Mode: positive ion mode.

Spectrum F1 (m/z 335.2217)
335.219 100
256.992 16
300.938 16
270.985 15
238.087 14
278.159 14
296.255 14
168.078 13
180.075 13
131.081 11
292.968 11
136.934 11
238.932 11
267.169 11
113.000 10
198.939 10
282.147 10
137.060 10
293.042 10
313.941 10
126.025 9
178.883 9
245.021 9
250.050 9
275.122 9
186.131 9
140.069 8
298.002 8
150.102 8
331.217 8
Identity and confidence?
Ion formula probably C18H32NaO4+. This scan alone may not settle the call. Much of the strong signal is not assigned to this ion. Elutes at 308 s.

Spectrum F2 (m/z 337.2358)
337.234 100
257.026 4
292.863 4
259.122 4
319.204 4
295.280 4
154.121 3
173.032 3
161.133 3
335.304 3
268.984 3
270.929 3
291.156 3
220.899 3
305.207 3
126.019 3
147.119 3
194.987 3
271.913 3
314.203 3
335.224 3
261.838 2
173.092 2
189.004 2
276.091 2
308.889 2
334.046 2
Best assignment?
Ion formula probably C20H33O4+. This scan alone may not settle the call. Elutes at 309 s.

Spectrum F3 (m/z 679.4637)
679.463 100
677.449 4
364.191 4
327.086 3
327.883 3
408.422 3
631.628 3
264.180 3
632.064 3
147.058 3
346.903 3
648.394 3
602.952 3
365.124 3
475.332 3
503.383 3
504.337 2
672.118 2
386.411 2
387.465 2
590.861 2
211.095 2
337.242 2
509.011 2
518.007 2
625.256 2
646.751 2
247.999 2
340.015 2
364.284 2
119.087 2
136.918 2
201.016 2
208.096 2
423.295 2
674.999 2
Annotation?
Ion formula probably C33H68NaO12+. Another ion of the same compound would help confirm this. Elutes at 309 s.

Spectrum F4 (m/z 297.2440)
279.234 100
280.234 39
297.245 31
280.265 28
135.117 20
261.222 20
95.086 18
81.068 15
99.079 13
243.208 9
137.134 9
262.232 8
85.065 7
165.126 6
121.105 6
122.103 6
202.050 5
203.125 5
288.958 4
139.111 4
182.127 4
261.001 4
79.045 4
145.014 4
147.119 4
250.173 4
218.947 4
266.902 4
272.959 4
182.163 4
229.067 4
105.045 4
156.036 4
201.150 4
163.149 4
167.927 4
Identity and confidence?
C18H33O3+; most likely C18H32O3 as [M+H]+. No structure assigned. (p = 0.74). Elutes at 310 s.
Annotated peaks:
297.245 C18H33O3+ precursor
279.234 C18H31O2+ (loss of H2O)
261.222 C18H29O+ (loss of 2 H2O)
165.126 C11H17O+
139.111 C9H15O+
135.117 C10H15+
95.086 C7H11+
85.065 C5H9O+

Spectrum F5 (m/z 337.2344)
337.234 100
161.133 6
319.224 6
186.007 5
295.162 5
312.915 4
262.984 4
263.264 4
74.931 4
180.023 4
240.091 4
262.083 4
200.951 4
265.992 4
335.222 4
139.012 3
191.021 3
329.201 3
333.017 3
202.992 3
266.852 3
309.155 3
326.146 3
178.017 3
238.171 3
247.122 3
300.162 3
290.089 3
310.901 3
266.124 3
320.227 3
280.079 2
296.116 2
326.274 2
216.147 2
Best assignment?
Ion formula probably C18H34NaO4+. Another ion of the same compound would help confirm this. Elutes at 310 s.

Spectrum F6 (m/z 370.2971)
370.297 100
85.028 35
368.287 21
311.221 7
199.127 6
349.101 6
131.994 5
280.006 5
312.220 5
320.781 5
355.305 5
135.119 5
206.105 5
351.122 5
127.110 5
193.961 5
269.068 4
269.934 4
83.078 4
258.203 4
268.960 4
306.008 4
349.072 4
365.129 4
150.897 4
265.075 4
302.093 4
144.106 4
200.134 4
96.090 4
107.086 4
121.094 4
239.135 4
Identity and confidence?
Ion formula probably C21H40NO4+. Elutes at 313 s.

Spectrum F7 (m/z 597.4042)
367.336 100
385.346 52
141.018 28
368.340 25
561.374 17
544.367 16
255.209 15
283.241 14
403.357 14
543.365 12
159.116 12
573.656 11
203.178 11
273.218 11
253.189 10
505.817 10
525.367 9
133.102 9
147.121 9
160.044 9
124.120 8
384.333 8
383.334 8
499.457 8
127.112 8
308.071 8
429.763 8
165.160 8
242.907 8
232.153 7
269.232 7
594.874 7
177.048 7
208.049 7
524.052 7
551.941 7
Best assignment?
Ion formula C33H57O9+; adduct and structure open. This scan alone may not settle the call. (p = 0.90). Elutes at 318 s.
Annotated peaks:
561.374 C33H53O7+ (loss of 2 H2O)
543.365 C33H51O6+ (loss of 3 H2O)
403.357 C27H47O2+
385.346 C27H45O+
383.334 C27H43O+
367.336 C27H43+
283.241 C21H31+
255.209 C19H27+
203.178 C15H23+
159.116 C12H15+
141.018 C6H5O4+
133.102 C10H13+
127.112 C8H15O+

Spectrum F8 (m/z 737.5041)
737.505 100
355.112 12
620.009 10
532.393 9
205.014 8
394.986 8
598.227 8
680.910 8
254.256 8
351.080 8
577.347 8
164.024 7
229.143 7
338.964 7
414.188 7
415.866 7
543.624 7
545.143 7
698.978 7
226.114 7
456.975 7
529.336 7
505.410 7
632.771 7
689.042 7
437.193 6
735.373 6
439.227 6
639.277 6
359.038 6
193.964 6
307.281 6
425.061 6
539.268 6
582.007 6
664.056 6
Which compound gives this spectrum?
Ion formula probably C36H74NaO13+. Another ion of the same compound would help confirm this. Elutes at 323 s.

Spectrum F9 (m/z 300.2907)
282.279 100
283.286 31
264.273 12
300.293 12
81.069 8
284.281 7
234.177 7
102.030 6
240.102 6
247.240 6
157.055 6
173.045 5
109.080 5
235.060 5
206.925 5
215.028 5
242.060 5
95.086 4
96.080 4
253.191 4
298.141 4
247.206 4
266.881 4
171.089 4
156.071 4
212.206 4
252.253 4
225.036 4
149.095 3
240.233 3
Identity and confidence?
C18H38NO2+; most likely C18H37NO2 as [M+H]+. No structure assigned. (p = 0.81). Elutes at 324 s.
Annotated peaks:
282.279 C18H36NO+ (loss of H2O)
247.240 C18H31+ (loss of 2 H2O + NH3)
96.080 C6H10N+
95.086 C7H11+
81.069 C6H9+

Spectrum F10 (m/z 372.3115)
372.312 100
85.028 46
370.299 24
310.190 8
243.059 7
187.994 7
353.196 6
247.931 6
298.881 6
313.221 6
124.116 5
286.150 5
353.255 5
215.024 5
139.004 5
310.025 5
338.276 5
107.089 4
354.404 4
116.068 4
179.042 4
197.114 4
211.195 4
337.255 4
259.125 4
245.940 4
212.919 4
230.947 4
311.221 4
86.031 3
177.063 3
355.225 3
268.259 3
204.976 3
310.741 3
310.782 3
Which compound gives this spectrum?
Ion formula probably C21H42NO4+. Elutes at 337 s.

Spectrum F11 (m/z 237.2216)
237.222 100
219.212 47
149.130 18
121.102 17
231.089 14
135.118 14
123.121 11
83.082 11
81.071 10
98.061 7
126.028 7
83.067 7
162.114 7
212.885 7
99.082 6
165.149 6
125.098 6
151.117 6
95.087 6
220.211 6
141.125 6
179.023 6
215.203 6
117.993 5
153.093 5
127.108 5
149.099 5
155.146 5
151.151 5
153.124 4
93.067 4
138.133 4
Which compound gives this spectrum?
Ion formula C16H29O+; adduct and structure open. Elutes at 341 s.

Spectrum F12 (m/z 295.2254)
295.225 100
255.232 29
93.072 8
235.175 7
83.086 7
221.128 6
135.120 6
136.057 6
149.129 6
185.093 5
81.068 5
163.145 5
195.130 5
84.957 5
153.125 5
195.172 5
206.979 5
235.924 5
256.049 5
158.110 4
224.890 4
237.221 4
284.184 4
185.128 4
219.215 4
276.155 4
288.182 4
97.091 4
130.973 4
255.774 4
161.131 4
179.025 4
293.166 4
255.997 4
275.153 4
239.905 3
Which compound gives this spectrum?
Ion formula probably C18H31O3+. This scan alone may not settle the call. Elutes at 341 s.

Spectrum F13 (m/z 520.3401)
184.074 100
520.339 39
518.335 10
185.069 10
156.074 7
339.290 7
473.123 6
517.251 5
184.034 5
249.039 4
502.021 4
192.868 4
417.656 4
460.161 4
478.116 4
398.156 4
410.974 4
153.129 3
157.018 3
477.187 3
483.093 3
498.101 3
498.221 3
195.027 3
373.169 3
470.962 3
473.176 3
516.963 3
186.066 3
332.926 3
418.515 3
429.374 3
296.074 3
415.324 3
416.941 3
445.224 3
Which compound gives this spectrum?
Tentatively the lipid LPC 18:2 (C26H50NO7P, [M+H]+). (p = 0.59). Elutes at 343 s.
Annotated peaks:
339.290 C21H39O3+
184.074 C5H15NO4P+

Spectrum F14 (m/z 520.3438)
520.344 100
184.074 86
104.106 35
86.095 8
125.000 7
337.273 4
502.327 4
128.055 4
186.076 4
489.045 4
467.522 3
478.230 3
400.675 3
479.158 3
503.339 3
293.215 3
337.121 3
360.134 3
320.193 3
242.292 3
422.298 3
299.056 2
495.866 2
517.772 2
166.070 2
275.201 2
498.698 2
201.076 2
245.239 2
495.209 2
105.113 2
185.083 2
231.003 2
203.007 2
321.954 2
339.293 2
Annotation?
Tentatively the lipid LPC 18:2 (C26H50NO7P, [M+H]+). (p = 0.56). Elutes at 354 s.
Annotated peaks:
520.344 C26H51NO7P+ precursor
502.327 C26H49NO6P+ (loss of H2O)
337.273 C21H37O3+
184.074 C5H15NO4P+
125.000 C2H6O4P+
104.106 C5H14NO+
86.095 C5H12N+

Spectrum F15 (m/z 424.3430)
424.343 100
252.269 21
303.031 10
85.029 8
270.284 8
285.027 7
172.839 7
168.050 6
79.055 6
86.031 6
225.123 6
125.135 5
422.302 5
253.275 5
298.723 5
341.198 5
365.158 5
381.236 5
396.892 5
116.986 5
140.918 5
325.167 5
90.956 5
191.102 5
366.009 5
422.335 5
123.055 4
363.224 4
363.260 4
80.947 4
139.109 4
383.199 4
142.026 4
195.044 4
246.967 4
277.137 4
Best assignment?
Ion formula C25H46NO4+; adduct and structure open. This scan alone may not settle the call. Elutes at 355 s.

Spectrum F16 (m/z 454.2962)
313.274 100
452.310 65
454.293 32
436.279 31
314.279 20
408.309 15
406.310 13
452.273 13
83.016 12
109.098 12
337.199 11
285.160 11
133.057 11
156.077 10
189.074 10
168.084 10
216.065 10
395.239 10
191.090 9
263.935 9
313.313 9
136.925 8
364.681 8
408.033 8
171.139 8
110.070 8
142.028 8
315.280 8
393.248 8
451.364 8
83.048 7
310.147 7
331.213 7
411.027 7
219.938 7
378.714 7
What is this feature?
Ion formula probably C21H45NO7P+. Elutes at 355 s.

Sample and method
Sample origin: Homo sapiens
MS platform: impact
Study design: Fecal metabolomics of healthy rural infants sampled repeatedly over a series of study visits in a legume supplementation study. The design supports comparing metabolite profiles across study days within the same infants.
Material: feces
Time: day 2
Method: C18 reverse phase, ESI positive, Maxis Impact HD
Clinical group: healthy
Extract: ethanol-water (9:1)
Title: Malawi Legume Study
MassIVE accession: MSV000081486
